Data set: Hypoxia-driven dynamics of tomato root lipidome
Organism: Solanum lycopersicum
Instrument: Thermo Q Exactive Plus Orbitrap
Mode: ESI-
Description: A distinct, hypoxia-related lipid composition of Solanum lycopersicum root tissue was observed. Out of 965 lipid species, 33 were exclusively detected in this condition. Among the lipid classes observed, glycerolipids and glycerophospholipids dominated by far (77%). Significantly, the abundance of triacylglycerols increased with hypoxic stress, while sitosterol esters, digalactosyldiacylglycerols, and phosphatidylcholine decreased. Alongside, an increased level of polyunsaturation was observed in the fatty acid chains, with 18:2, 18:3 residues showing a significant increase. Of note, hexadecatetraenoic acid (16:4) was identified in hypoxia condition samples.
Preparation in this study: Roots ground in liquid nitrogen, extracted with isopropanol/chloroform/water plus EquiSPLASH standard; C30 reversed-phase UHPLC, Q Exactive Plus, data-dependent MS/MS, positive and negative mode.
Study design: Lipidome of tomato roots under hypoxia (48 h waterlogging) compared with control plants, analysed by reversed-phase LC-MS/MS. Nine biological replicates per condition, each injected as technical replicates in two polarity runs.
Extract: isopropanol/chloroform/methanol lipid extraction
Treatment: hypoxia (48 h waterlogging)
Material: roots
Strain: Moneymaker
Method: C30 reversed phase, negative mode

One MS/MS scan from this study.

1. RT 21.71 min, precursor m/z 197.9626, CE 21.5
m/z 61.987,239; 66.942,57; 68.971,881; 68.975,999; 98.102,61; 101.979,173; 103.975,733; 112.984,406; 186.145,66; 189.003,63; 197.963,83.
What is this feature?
Likely inorganic or metal-containing ion. (p = 0.80)
